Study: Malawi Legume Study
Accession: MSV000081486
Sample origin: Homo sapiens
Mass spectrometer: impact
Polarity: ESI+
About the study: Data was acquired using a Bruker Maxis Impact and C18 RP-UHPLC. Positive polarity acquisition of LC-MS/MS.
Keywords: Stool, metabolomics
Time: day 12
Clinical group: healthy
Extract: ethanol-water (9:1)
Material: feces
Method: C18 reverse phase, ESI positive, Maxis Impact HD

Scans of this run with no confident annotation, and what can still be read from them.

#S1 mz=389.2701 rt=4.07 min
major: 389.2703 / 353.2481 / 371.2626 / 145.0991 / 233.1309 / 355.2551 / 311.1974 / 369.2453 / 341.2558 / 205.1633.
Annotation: Ion formula C24H37O4+; adduct and structure open.

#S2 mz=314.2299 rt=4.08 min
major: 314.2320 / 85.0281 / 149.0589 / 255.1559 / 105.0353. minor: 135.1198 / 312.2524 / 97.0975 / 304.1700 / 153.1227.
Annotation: Precursor loses C3H9N to 255.1559. Small ions: 85.0281 C4H5O2+.

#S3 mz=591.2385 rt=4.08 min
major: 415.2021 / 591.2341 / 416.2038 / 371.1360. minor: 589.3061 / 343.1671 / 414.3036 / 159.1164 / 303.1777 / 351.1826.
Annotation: Precursor loses C6H8O6 to 415.2021. Small ions: 159.1164 C12H15+.

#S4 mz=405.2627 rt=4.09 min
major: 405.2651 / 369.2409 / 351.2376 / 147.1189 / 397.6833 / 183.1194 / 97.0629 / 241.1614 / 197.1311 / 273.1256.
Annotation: Ion formula probably C24H37O5+.

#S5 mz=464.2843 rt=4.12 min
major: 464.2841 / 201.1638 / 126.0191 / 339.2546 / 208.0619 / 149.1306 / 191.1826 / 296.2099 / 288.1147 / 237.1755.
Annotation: Ion formula C26H42NO4S+; adduct and structure open. A better scan would help confirm this. Confidence 0.94.
Assigned peaks: 126.0191 C5H4NO3+; 149.1306 C11H17+; 201.1638 C15H21+; 208.0619 C7H14NO4S+; 464.2841 C26H42NO4S+ precursor

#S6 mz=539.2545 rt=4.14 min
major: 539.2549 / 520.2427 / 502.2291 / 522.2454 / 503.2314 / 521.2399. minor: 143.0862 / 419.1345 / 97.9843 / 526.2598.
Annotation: Precursor loses H2O to 521.2399. Small ions: 143.0862 C11H11+.

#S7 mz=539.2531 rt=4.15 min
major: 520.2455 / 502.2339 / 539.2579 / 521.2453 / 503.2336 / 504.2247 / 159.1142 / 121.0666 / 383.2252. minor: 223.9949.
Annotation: Candidate ion formulas, none certain: C26H34F3N4O5+ (54% of fragment height).

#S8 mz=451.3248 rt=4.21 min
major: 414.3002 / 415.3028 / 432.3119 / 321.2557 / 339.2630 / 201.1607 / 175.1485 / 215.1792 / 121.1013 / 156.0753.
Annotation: Small ions: 121.1013 C9H13+.

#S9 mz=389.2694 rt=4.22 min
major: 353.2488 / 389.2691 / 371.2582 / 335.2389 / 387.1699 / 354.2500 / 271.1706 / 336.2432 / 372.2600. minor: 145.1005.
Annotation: [M+H-H2O]+ of C24H38O5; best candidate, uncertain: 7-Ketodeoxycholic acid, CC(CCC(=O)O)C1CCC2C3C(=O)CC4CC(O)CCC4(C)C3CC(O)C12C. Likely class: Steroids and steroid derivatives. Confidence 0.69.
Assigned peaks: 145.1005 C11H13+; 353.2488 C24H33O2+ loss of 2 H2O; 371.2582 C24H35O3+ loss of H2O; 389.2691 C24H37O4+ precursor
Chance of each structure: 0.69 7-Ketodeoxycholic acid, CC(CCC(=O)O)C1CCC2C3C(=O)CC4CC(O)CCC4(C)C3CC(O)C12C as [M+H-H2O]+; 0.04 CC(CCC(=O)O)C1CCC2C3=CCC4CC(O)CCC4(C)C3=CC(O)C21C as [M+H]+; 0.27 none of these

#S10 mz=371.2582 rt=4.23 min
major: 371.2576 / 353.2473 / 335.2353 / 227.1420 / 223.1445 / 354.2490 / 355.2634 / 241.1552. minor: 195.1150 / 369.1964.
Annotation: Ion formula C24H35O3+; adduct and structure open.

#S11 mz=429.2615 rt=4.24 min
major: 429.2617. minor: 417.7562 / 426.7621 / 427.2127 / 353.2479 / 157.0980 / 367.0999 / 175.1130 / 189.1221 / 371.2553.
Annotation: Ion formula probably C24H38NaO5+. A better scan would help confirm this.

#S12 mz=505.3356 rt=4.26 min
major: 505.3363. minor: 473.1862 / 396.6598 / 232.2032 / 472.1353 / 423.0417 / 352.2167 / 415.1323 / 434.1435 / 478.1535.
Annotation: Ion formula C24H50NaO9+; adduct and structure open. This ion alone may not settle the call.

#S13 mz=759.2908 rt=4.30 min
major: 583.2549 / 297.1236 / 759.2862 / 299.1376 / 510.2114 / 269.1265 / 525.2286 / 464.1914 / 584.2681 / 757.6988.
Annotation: Ion C39H43N4O12+, likely [M+H]+ of C39H42N4O12; structure open. Likely class: Tetrapyrroles and derivatives. A better scan would help confirm this. Confidence 0.78.
Assigned peaks: 269.1265 C16H17N2O2+; 297.1236 C17H17N2O3+; 299.1376 C17H19N2O3+; 510.2114 C28H32NO8+; 759.2862 C39H43N4O12+ precursor

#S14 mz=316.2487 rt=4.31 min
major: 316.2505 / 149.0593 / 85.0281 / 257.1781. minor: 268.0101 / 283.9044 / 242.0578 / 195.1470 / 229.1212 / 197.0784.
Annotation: Small ions: 85.0281 C4H5O2+.

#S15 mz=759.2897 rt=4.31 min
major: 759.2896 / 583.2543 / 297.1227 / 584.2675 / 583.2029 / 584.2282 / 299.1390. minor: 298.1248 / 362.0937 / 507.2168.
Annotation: Ion C39H43N4O12+, likely [M+H]+ of C39H42N4O12; structure open. Likely class: Tetrapyrroles and derivatives. A better scan would help confirm this. Confidence 0.79.
Assigned peaks: 297.1227 C17H17N2O3+; 299.1390 C17H19N2O3+; 583.2543 C33H35N4O6+; 584.2282 C34H34NO8+; 759.2896 C39H43N4O12+ precursor

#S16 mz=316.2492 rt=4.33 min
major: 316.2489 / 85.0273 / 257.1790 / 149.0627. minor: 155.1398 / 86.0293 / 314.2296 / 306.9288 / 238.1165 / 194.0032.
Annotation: Ion formula C17H34NO4+; adduct and structure open.

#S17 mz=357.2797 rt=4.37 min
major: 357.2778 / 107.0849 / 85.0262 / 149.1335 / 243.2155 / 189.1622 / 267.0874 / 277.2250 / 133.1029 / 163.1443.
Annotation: Ion formula probably C24H37O2+.

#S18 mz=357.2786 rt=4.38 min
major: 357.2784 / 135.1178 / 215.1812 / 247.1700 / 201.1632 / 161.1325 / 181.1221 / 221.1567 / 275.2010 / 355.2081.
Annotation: Ion formula probably C24H37O2+.

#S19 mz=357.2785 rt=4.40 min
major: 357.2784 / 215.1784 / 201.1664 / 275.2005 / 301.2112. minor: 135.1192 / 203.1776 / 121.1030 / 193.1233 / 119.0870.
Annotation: Ion formula probably C24H37O2+.

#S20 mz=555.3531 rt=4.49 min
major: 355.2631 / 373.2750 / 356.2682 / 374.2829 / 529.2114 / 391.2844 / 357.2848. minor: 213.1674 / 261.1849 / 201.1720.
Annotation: Ion C30H51O9+, likely [M+H]+ of C30H50O9; structure open.

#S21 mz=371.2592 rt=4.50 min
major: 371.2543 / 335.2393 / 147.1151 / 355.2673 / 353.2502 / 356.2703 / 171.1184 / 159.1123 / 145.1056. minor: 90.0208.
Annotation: Ion formula C24H35O3+; adduct and structure open.

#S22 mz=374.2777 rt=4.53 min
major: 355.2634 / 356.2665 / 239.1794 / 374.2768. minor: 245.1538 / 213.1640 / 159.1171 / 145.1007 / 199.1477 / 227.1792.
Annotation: Candidate ion formulas, none certain: C22H36N3O2+ (89% of fragment height). If right, neutral C22H35N3O2, [M+H]+. Under C22H36N3O2+: fragments: 245.1538 C16H21O2+, 239.1794 C18H23+, 227.1792 C17H23+, 213.1640 C16H21+, 199.1477 C15H19+, 159.1171 C12H15+, 145.1007 C11H13+.

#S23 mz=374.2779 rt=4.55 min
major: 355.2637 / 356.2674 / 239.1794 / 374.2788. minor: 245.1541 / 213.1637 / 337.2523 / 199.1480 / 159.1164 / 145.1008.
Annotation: Small ions: 159.1164 C12H15+, 145.1008 C11H13+.

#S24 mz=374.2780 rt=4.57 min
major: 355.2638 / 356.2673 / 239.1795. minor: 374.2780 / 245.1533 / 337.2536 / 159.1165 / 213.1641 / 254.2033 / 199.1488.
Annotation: Small ions: 159.1165 C12H15+.

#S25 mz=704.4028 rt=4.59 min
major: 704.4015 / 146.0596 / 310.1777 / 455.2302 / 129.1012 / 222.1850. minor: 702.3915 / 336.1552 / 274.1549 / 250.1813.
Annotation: Unassigned.

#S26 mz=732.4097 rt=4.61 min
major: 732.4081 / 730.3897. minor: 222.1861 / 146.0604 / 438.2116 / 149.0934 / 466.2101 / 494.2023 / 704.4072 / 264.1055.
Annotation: Precursor loses CO to 704.4072.

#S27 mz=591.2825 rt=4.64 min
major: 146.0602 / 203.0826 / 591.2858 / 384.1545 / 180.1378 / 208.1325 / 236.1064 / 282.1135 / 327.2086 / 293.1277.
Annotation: Unassigned.

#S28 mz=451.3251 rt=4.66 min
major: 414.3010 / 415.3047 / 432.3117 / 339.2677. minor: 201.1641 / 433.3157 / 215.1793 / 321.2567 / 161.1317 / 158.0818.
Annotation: Likely Glycoursodeoxycholic acid, CC(CCC(=O)NCC(=O)O)C1CCC2C3C(O)CC4CC(O)CCC4(C)C3CCC12C or a close isomer (C26H43NO5, [M+H]+). Likely class: Steroids and steroid derivatives. The selected precursor is its M+1 isotope peak. Confidence 0.89.

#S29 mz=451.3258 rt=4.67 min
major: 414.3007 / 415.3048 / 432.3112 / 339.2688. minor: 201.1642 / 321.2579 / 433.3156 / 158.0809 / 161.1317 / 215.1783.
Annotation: [M+H]+ of C26H43NO5: Glycoursodeoxycholic acid, CC(CCC(=O)NCC(=O)O)C1CCC2C3C(O)CC4CC(O)CCC4(C)C3CCC12C, or an isomer much like it. Likely class: Steroids and steroid derivatives. The selected precursor is its M+1 isotope peak. Confidence 0.92.

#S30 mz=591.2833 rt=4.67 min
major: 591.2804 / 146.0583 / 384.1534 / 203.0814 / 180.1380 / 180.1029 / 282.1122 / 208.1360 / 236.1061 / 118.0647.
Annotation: Ion formula probably C32H39N4O7+. Confidence 0.54.
Assigned peaks: 118.0647 C8H8N+; 180.1380 C11H18NO+; 203.0814 C11H11N2O2+; 236.1061 C16H14NO+; 282.1122 C17H16NO3+; 384.1534 C20H22N3O5+; 591.2804 C32H39N4O7+ precursor

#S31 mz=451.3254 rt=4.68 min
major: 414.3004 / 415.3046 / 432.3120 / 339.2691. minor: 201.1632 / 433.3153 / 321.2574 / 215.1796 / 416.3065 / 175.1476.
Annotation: [M+H]+ of C26H43NO5: Glycoursodeoxycholic acid, CC(CCC(=O)NCC(=O)O)C1CCC2C3C(O)CC4CC(O)CCC4(C)C3CCC12C, or an isomer much like it. Likely class: Steroids and steroid derivatives. The selected precursor is its M+1 isotope peak. Confidence 0.93.

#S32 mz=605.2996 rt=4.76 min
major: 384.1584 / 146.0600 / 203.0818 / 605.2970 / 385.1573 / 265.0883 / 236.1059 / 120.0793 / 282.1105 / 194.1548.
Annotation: Not annotated.

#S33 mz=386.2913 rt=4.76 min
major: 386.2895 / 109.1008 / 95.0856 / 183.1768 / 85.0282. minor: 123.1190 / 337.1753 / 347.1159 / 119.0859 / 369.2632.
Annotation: Ion formula probably C21H40NO5+.

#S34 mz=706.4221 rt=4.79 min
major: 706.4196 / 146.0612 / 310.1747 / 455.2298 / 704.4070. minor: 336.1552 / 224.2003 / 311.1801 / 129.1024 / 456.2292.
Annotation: No confident match or formula.
